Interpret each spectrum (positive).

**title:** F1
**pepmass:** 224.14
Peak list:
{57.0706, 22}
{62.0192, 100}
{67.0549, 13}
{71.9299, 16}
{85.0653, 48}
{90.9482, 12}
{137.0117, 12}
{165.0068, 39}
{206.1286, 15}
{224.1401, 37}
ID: Fragments with one fitting formula: 85.0653 C5H9O+, 67.0549 C5H7+. Retention 1.1 min.

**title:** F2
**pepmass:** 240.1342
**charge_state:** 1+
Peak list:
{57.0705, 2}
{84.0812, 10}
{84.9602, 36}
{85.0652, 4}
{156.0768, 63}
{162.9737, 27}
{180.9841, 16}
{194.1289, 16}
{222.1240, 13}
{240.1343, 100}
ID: Fragments with one fitting formula: 156.0768 C6H10N3O2+, 85.0652 C5H9O+, 84.0812 C5H10N+. Often a marker: 84.0812 (lysine or pipecolate immonium); isomers are possible. Retention 1.1 min.

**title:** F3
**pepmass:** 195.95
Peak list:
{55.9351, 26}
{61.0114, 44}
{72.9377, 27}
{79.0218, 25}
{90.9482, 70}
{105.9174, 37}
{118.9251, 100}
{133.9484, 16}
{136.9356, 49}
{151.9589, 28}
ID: Reads as inorganic or metal-containing ion. Estimated probability 0.80. Retention 1.1 min.

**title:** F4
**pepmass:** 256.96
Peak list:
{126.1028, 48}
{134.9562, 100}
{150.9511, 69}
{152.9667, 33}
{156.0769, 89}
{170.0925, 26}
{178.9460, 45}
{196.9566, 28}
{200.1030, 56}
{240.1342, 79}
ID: Reads as inorganic or metal-containing ion. This scan alone may not settle the call. Estimated probability 0.78. Retention 1.1 min.

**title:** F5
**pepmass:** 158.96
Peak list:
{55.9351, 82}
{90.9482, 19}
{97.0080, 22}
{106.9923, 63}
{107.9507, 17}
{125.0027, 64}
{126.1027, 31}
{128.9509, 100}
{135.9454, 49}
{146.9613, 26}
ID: Reads as inorganic or metal-containing ion. Estimated probability 0.80. Retention 1.2 min.

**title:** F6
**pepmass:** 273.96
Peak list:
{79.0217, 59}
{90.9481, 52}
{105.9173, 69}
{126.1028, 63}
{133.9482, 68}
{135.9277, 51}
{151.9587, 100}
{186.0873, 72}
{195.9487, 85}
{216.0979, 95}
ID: Reads as inorganic or metal-containing ion. Estimated probability 0.65. Retention 1.2 min.

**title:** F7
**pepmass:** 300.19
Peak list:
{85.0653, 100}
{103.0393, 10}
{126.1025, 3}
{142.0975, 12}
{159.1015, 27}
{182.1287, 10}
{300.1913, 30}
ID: Fragments with one fitting formula: 159.1015 C8H15O3+, 142.0975 C6H12N3O+, 103.0393 C4H7O3+, 85.0653 C5H9O+. Retention 1.2 min.

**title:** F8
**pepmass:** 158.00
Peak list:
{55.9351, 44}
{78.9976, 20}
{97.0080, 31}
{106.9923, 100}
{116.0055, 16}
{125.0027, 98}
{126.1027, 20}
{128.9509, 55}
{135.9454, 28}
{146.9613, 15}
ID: Reads as inorganic or metal-containing ion. Estimated probability 0.80. Retention 1.2 min.

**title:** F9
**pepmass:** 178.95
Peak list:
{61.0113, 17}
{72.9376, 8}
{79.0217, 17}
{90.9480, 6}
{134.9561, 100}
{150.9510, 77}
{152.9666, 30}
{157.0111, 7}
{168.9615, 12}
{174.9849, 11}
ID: Reads as inorganic or metal-containing ion. Estimated probability 0.80. Retention 1.2 min.

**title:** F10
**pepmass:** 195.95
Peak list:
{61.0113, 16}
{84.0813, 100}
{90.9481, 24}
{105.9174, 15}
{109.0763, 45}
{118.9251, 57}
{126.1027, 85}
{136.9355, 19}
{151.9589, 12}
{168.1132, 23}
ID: Unknown. Retention 1.2 min.

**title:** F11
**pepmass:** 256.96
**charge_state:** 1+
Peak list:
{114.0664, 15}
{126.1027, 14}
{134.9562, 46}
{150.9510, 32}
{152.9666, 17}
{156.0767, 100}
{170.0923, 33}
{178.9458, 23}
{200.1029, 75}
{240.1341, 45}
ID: Reads as inorganic or metal-containing ion. This scan alone may not settle the call. Estimated probability 0.78. Retention 1.2 min.

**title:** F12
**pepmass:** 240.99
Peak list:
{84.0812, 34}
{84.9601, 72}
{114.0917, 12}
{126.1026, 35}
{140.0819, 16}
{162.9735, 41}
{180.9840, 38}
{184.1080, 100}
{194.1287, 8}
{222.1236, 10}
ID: Reads as inorganic or metal-containing ion. This scan alone may not settle the call. Estimated probability 0.78. Retention 1.2 min.

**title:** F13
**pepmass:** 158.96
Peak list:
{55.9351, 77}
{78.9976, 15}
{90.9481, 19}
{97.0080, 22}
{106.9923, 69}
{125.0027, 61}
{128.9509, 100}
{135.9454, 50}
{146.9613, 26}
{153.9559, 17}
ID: Reads as inorganic or metal-containing ion. Estimated probability 0.80. Retention 1.2 min.

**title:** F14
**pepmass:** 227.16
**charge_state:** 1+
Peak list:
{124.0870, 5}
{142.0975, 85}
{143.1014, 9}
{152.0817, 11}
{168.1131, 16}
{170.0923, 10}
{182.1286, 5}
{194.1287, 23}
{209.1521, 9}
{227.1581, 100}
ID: Fragments with one fitting formula: 168.1131 C8H14N3O+, 152.0817 C7H10N3O+, 142.0975 C6H12N3O+, 124.0870 C6H10N3+. Retention 1.2 min.

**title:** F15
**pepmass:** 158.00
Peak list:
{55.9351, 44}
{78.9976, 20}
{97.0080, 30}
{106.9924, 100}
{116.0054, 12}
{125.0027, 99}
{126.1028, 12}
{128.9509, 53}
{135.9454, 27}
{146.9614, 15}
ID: Reads as inorganic or metal-containing ion. Estimated probability 0.80. Retention 1.2 min.

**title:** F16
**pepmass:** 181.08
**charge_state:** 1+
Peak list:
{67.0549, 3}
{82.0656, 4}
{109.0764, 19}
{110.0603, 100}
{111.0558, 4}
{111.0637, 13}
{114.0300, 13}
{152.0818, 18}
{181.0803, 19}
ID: The ion is C8H10N3O2+. What was isolated is the M+1 isotope of that ion. Estimated probability 0.97. Retention 1.2 min.

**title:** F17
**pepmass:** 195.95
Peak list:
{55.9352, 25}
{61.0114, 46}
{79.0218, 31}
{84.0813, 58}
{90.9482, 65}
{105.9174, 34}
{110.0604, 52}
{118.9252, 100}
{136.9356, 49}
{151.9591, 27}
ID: Reads as inorganic or metal-containing ion. Estimated probability 0.80. Retention 1.2 min.

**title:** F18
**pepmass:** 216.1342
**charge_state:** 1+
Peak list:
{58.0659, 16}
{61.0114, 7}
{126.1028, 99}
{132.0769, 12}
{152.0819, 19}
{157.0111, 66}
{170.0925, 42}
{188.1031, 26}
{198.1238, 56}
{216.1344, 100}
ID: Fragments with one fitting formula: 170.0925 C7H12N3O2+, 126.1028 C6H12N3+. Retention 1.2 min.

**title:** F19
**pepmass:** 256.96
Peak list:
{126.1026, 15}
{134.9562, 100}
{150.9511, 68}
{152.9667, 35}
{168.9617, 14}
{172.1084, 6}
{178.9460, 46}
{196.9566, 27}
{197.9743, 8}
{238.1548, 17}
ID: Reads as inorganic or metal-containing ion. Estimated probability 0.80. Retention 1.3 min.

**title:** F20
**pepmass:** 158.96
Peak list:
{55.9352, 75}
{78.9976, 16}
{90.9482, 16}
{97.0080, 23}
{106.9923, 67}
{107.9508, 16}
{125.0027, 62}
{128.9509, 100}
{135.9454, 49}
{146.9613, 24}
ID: Reads as inorganic or metal-containing ion. Estimated probability 0.80. Retention 1.3 min.

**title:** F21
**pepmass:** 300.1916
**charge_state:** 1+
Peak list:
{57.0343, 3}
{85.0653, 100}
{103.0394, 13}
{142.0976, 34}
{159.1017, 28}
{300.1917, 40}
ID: Fragments with one fitting formula: 159.1017 C8H15O3+, 142.0976 C6H12N3O+, 103.0394 C4H7O3+, 85.0653 C5H9O+. Retention 1.3 min.

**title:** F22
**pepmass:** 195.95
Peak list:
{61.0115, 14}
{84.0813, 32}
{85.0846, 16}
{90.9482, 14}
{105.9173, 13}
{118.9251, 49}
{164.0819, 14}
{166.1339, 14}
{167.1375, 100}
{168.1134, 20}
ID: Reads as iron adduct ion (FeC4H4N4S+). This scan alone may not settle the call. Estimated probability 0.95. Retention 1.3 min.

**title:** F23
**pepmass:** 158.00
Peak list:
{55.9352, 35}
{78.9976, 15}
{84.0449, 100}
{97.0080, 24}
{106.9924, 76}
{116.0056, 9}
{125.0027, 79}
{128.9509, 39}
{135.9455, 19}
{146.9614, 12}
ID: Reads as inorganic or metal-containing ion. Estimated probability 0.80. Retention 1.3 min.

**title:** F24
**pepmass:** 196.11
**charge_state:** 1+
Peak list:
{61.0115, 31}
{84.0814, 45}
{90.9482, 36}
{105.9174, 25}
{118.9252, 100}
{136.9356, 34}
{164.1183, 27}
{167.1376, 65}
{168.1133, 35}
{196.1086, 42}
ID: Fragments with one fitting formula: 168.1133 C8H14N3O+, 164.1183 C9H14N3+, 84.0814 C5H10N+. Often a marker: 84.0814 (lysine or pipecolate immonium); isomers are possible. Retention 1.3 min.

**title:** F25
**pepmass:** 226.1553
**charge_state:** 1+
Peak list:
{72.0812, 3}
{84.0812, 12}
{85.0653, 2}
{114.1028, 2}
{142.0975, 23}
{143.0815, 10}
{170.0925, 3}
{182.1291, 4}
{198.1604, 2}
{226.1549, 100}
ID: Fragments with one fitting formula: 170.0925 C7H12N3O2+, 143.0815 C6H11N2O2+, 142.0975 C6H12N3O+, 114.1028 C5H12N3+, 85.0653 C5H9O+, 84.0812 C5H10N+, 72.0812 C4H10N+. Often a marker: 84.0812 (lysine or pipecolate immonium); isomers are possible. Retention 1.3 min.

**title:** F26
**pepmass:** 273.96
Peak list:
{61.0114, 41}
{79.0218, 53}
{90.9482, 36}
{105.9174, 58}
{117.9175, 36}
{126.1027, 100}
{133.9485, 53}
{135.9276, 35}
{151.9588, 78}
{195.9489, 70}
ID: Reads as inorganic or metal-containing ion. Estimated probability 0.80. Retention 1.3 min.

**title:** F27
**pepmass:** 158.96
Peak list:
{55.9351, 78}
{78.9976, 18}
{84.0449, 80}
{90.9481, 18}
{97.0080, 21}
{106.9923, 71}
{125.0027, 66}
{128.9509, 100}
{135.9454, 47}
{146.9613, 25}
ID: Reads as inorganic or metal-containing ion. Estimated probability 0.80. Retention 1.3 min.

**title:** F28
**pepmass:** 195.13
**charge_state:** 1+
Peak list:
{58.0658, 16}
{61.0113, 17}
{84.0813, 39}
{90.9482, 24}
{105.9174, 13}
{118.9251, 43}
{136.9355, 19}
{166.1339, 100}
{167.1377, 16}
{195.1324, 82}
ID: Unassigned. Retention 1.3 min.

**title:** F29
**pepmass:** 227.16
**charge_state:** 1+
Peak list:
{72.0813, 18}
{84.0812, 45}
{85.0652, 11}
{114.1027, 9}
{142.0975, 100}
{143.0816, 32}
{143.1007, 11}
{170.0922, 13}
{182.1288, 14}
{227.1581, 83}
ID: Fragments with one fitting formula: 142.0975 C6H12N3O+, 114.1027 C5H12N3+, 84.0812 C5H10N+, 72.0813 C4H10N+. Often a marker: 84.0812 (lysine or pipecolate immonium); isomers are possible. Retention 1.3 min.

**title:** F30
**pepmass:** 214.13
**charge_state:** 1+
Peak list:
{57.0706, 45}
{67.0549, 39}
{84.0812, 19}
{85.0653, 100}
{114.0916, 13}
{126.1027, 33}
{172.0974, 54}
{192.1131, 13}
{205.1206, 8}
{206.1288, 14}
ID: Fragments with one fitting formula: 172.0974 C8H14NO3+, 126.1027 C6H12N3+, 84.0812 C5H10N+. Often a marker: 84.0812 (lysine or pipecolate immonium); isomers are possible. Retention 1.4 min.

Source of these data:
Sample origin: Euphorbiaceae
Mass spectrometer: Q-Exactive Plus
Preparation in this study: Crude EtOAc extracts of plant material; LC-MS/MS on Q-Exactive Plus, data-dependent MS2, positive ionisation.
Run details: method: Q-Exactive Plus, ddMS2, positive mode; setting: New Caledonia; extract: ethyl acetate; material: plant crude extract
Study: New Caledonian Euphorbiaceae part2
